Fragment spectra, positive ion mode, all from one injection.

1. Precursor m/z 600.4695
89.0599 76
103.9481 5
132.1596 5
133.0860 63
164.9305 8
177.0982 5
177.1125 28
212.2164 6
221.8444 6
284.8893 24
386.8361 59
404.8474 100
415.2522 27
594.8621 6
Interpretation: [M+NH4]+ of C30H62O10; probably Polidocanol, CCCCCCCCCCCCOCCOCCOCCOCCOCCOCCOCCOCCOCCO or a near isomer. Likely class: Organooxygen compounds. Estimated probability 0.87.
Peak assignments: m/z 89.0599 C4H9O2+ | m/z 133.0860 C6H13O3+ | m/z 177.1125 C8H17O4+ | m/z 415.2522 C18H39O10+
Possible structures for C30H62O10 [M+NH4]+ (probability): Polidocanol, CCCCCCCCCCCCOCCOCCOCCOCCOCCOCCOCCOCCOCCO (87%) | none of these (13%)

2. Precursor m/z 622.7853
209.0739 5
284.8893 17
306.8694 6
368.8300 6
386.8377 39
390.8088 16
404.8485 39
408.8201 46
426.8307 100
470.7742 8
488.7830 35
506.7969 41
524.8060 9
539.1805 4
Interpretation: Reads as inorganic or metal-containing ion. Estimated probability 0.80.

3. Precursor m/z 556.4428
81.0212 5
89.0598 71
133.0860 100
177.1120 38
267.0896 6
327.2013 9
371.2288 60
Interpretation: [M+NH4]+ of C28H58O9; probably Octaethylene glycol monododecyl ether, CCCCCCCCCCCCOCCOCCOCCOCCOCCOCCOCCOCCO or a near isomer. Likely class: Organooxygen compounds. Estimated probability 0.75.
Peak assignments: m/z 89.0598 C4H9O2+ | m/z 133.0860 C6H13O3+ | m/z 177.1120 C8H17O4+ | m/z 327.2013 C14H31O8+ | m/z 371.2288 C16H35O9+
Possible structures for C28H58O9 [M+NH4]+ (probability): Octaethylene glycol monododecyl ether, CCCCCCCCCCCCOCCOCCOCCOCCOCCOCCOCCOCCO (75%) | none of these (25%)

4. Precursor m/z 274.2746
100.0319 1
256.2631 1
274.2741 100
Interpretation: Composition C16H36NO2+; not identified further. A better scan would help confirm this. Estimated probability 0.93.
Peak assignments: m/z 256.2631 C16H34NO+ (loss of H2O) | m/z 274.2741 C16H36NO2+ (precursor)

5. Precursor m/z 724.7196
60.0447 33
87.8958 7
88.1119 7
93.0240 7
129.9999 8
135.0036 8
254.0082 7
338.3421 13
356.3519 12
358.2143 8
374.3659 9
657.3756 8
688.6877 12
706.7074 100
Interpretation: A weak lead: Cer 46:0;O3, C46H93NO4, [M+H]+. Estimated probability 0.55.
Peak assignments: m/z 60.0447 C2H6NO+ | m/z 88.1119 C5H14N+ | m/z 338.3421 C22H44NO+ | m/z 356.3519 C22H46NO2+ | m/z 706.7074 C46H92NO3+ (loss of H2O)

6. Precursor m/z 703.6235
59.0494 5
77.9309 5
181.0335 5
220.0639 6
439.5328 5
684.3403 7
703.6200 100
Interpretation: Composition C43H84NaO5+; not identified further. This ion alone may not settle the call.

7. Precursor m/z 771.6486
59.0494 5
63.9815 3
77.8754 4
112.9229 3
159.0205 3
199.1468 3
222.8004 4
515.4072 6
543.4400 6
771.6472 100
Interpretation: Tentative composition C47H88NaO6+.
Peak assignments: m/z 59.0494 C3H7O+ | m/z 515.4072 C31H56NaO4+ | m/z 543.4400 C33H60NaO4+ | m/z 771.6472 C47H88NaO6+ (precursor)

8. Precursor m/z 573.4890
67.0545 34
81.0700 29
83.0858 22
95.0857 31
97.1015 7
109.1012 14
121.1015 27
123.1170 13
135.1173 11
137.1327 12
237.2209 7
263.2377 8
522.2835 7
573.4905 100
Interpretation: Tentative composition C37H65O4+. This spectrum alone may not be enough to confirm it. Estimated probability 0.72.
Peak assignments: m/z 67.0545 C5H7+ | m/z 81.0700 C6H9+ | m/z 83.0858 C6H11+ | m/z 95.0857 C7H11+ | m/z 97.1015 C7H13+ | m/z 109.1012 C8H13+ | m/z 121.1015 C9H13+ | m/z 123.1170 C9H15+ | m/z 135.1173 C10H15+ | m/z 137.1327 C10H17+ | m/z 237.2209 C16H29O+ | m/z 263.2377 C18H31O+ | m/z 573.4905 C37H65O4+ (precursor)

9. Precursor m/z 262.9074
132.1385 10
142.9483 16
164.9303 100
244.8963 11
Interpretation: Reads as inorganic or metal-containing ion. Estimated probability 0.80.

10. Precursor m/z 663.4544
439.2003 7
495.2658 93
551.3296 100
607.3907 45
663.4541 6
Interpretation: [M+H]+ of C42H63O4P, probably Tris(2,4-di-tert-butylphenyl)phosphate, CC(C)(C)c1ccc(OP(=O)(Oc2ccc(C(C)(C)C)cc2C(C)(C)C)Oc2ccc(C(C)(C)C)cc2C(C)(C)C)c(C(C)(C)C)c1. Estimated probability 0.80.
Peak assignments: m/z 495.2658 C30H40O4P+ | m/z 551.3296 C34H48O4P+ | m/z 607.3907 C38H56O4P+ (loss of C4H8) | m/z 663.4541 C42H64O4P+ (precursor)
Possible structures for C42H63O4P [M+H]+ (probability): Tris(2,4-di-tert-butylphenyl)phosphate, CC(C)(C)c1ccc(OP(=O)(Oc2ccc(C(C)(C)C)cc2C(C)(C)C)Oc2ccc(C(C)(C)C)cc2C(C)(C)C)c(C(C)(C)C)c1 (80%) | tris(3,5-ditert-butylphenyl) phosphate, CC(C)(C)c1cc(OP(=O)(Oc2cc(C(C)(C)C)cc(C(C)(C)C)c2)Oc2cc(C(C)(C)C)cc(C(C)(C)C)c2)cc(C(C)(C)C)c1 (4%) | none of these (16%)

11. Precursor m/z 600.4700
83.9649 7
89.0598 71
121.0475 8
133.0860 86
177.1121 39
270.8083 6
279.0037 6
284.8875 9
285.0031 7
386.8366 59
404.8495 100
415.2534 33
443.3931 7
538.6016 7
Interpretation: [M+NH4]+ of C30H62O10; probably Polidocanol, CCCCCCCCCCCCOCCOCCOCCOCCOCCOCCOCCOCCOCCO or a near isomer. Likely class: Organooxygen compounds. Estimated probability 0.88.
Peak assignments: m/z 89.0598 C4H9O2+ | m/z 133.0860 C6H13O3+ | m/z 177.1121 C8H17O4+ | m/z 415.2534 C18H39O10+
Possible structures for C30H62O10 [M+NH4]+ (probability): Polidocanol, CCCCCCCCCCCCOCCOCCOCCOCCOCCOCCOCCOCCOCCO (88%) | none of these (12%)

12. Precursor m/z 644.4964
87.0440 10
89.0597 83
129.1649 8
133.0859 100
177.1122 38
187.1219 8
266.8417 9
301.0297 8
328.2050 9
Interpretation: Tentatively CCCCCCCCCCCCOCCOCCOCCOCCOCCOCCOCCOCCOCCOCCO or a related isomer (C32H66O11, [M+NH4]+). Likely class: Organooxygen compounds. Estimated probability 0.62.
Peak assignments: m/z 87.0440 C4H7O2+ | m/z 89.0597 C4H9O2+ | m/z 129.1649 C9H21+ | m/z 133.0859 C6H13O3+ | m/z 177.1122 C8H17O4+
Possible structures for C32H66O11 [M+NH4]+ (probability): CCCCCCCCCCCCOCCOCCOCCOCCOCCOCCOCCOCCOCCOCCO (62%) | none of these (38%)

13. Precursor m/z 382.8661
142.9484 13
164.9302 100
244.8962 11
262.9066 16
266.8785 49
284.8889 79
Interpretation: Reads as inorganic or metal-containing ion. Estimated probability 0.80.

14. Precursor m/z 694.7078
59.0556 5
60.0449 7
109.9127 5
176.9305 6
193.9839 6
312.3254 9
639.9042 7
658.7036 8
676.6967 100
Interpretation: A weak lead: Cer 45:0;O2, C45H91NO3, [M+H]+. Estimated probability 0.70.
Peak assignments: m/z 60.0449 C2H6NO+ | m/z 312.3254 C20H42NO+ | m/z 676.6967 C45H90NO2+ (loss of H2O)

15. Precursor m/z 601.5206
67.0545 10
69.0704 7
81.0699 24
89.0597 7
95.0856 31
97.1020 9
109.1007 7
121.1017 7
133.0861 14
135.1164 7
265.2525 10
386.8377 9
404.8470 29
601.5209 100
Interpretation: Tentative composition C39H69O4+.
Peak assignments: m/z 67.0545 C5H7+ | m/z 69.0704 C5H9+ | m/z 81.0699 C6H9+ | m/z 95.0856 C7H11+ | m/z 97.1020 C7H13+ | m/z 109.1007 C8H13+ | m/z 121.1017 C9H13+ | m/z 135.1164 C10H15+ | m/z 265.2525 C18H33O+ | m/z 601.5209 C39H69O4+ (precursor)

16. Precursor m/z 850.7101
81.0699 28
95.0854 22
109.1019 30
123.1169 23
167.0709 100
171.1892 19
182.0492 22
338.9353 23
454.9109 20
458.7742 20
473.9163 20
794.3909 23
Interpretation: Tentative composition C58H92NO3+. This ion alone may not settle the call. Estimated probability 0.62.
Peak assignments: m/z 81.0699 C6H9+ | m/z 95.0854 C7H11+ | m/z 109.1019 C8H13+ | m/z 123.1169 C9H15+ | m/z 167.0709 C9H11O3+

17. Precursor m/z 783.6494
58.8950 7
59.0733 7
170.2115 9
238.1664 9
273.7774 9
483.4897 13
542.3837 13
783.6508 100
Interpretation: Composition C48H88NaO6+; not identified further. This ion alone may not settle the call.

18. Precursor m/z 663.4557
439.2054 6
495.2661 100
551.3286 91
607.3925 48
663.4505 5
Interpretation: [M+H]+ of C42H63O4P, probably Tris(2,4-di-tert-butylphenyl)phosphate, CC(C)(C)c1ccc(OP(=O)(Oc2ccc(C(C)(C)C)cc2C(C)(C)C)Oc2ccc(C(C)(C)C)cc2C(C)(C)C)c(C(C)(C)C)c1. Estimated probability 0.80.
Peak assignments: m/z 439.2054 C26H32O4P+ | m/z 495.2661 C30H40O4P+ | m/z 551.3286 C34H48O4P+ | m/z 607.3925 C38H56O4P+ (loss of C4H8) | m/z 663.4505 C42H64O4P+ (precursor)
Possible structures for C42H63O4P [M+H]+ (probability): Tris(2,4-di-tert-butylphenyl)phosphate, CC(C)(C)c1ccc(OP(=O)(Oc2ccc(C(C)(C)C)cc2C(C)(C)C)Oc2ccc(C(C)(C)C)cc2C(C)(C)C)c(C(C)(C)C)c1 (80%) | tris(3,5-ditert-butylphenyl) phosphate, CC(C)(C)c1cc(OP(=O)(Oc2cc(C(C)(C)C)cc(C(C)(C)C)c2)Oc2cc(C(C)(C)C)cc(C(C)(C)C)c2)cc(C(C)(C)C)c1 (4%) | none of these (16%)

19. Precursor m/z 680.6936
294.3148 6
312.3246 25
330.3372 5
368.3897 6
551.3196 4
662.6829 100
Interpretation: Probably Cer 44:0;O2, C44H89NO3, as [M+H]+. Estimated probability 0.73.
Peak assignments: m/z 294.3148 C20H40N+ | m/z 330.3372 C20H44NO2+ | m/z 368.3897 C24H50NO+ | m/z 662.6829 C44H88NO2+ (loss of H2O)

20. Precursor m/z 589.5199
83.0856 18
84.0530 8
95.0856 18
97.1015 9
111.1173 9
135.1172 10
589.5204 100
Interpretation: Tentative composition C38H69O4+. Estimated probability 0.80.
Peak assignments: m/z 83.0856 C6H11+ | m/z 95.0856 C7H11+ | m/z 97.1015 C7H13+ | m/z 111.1173 C8H15+ | m/z 135.1172 C10H15+ | m/z 589.5204 C38H69O4+ (precursor)

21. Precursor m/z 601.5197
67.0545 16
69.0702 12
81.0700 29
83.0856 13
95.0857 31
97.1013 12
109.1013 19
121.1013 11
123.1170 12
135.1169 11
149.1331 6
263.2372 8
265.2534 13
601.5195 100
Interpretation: Likely formula C39H70O5 ([M+H-H2O]+, ion C39H69O4+). Likely class: Glycerolipids. Estimated probability 0.89.
Peak assignments: m/z 67.0545 C5H7+ | m/z 69.0702 C5H9+ | m/z 81.0700 C6H9+ | m/z 83.0856 C6H11+ | m/z 95.0857 C7H11+ | m/z 97.1013 C7H13+ | m/z 109.1013 C8H13+ | m/z 121.1013 C9H13+ | m/z 123.1170 C9H15+ | m/z 135.1169 C10H15+ | m/z 149.1331 C11H17+ | m/z 263.2372 C18H31O+ | m/z 265.2534 C18H33O+ | m/z 601.5195 C39H69O4+ (precursor)

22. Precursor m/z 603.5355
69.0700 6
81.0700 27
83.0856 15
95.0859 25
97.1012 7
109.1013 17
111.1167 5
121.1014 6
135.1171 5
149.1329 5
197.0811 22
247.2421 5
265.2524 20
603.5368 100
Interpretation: Likely formula C39H72O5 ([M+H-H2O]+, ion C39H71O4+). Likely class: Glycerolipids. Estimated probability 0.81.
Peak assignments: m/z 69.0700 C5H9+ | m/z 81.0700 C6H9+ | m/z 83.0856 C6H11+ | m/z 95.0859 C7H11+ | m/z 97.1012 C7H13+ | m/z 109.1013 C8H13+ | m/z 111.1167 C8H15+ | m/z 121.1014 C9H13+ | m/z 135.1171 C10H15+ | m/z 149.1329 C11H17+ | m/z 197.0811 C10H13O4+ | m/z 247.2421 C18H31+ | m/z 265.2524 C18H33O+ | m/z 603.5368 C39H71O4+ (precursor)

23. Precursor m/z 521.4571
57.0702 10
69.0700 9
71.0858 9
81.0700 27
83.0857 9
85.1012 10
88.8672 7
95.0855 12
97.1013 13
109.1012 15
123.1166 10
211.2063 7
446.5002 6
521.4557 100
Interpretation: Tentative formulas, best first: C33H61O4+ 0.85. If C33H61O4+: main product ions: 211.2063 C14H27O+, 123.1166 C9H15+, 109.1012 C8H13+, 97.1013 C7H13+, 95.0855 C7H11+, 85.1012 C6H13+, 83.0857 C6H11+, 81.0700 C6H9+, 71.0858 C5H11+, 69.0700 C5H9+, 57.0702 C4H9+.

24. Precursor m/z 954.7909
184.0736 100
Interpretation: Probably PC 48:2, C56H108NO8P, as [M+H]+. Estimated probability 0.81.
Peak assignments: m/z 184.0736 C5H15NO4P+

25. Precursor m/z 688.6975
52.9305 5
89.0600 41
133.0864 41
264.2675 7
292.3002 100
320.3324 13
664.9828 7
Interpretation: A weak lead: Cer 46:1;O2, C46H91NO3, [M+H-H2O]+. Estimated probability 0.62.
Peak assignments: m/z 292.3002 C20H38N+ | m/z 320.3324 C22H42N+

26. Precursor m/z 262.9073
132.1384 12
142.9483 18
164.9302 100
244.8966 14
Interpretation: Reads as inorganic or metal-containing ion. Estimated probability 0.80.

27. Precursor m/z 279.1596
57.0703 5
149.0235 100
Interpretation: Tentatively Dibutyl phthalate, CCCCOC(=O)c1ccccc1C(=O)OCCCC or a related isomer (C16H22O4, [M+H]+). Likely class: Benzene and substituted derivatives. Estimated probability 0.67.
Peak assignments: m/z 57.0703 C4H9+ | m/z 149.0235 C8H5O3+
Possible structures for C16H22O4 [M+H]+ (probability): Dibutyl phthalate, CCCCOC(=O)c1ccccc1C(=O)OCCCC (67%) | Diisobutyl phthalate, CC(C)COC(=O)c1ccccc1C(=O)OCC(C)C (9%) | none of these (24%)

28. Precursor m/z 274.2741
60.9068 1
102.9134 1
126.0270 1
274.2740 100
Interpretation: Tentative composition C16H36NO2+.

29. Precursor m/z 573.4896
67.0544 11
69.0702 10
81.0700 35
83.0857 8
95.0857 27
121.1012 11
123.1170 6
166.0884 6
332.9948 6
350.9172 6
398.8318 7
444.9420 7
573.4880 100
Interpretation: Tentative formulas, best first: C37H65O4+ 0.51. Top candidate: [M+H]+ of C37H64O4. If C37H65O4+: peaks explained: 123.1170 C9H15+, 121.1012 C9H13+, 95.0857 C7H11+, 83.0857 C6H11+, 81.0700 C6H9+, 69.0702 C5H9+, 67.0544 C5H7+.

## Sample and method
Organism or sample type: Homo sapiens
Acquired on: Thermo Q Exactive Orbitrap
Sample: material: prostate cancer cells; genotype: wild type control; strain: 22Rv1; extract: butanol-methanol 1:1; condition: 22rv1_CTL; chromatography: Reversed phase; Acquity CSH C18 (100 x 2.1mm, 1.7um)
Title: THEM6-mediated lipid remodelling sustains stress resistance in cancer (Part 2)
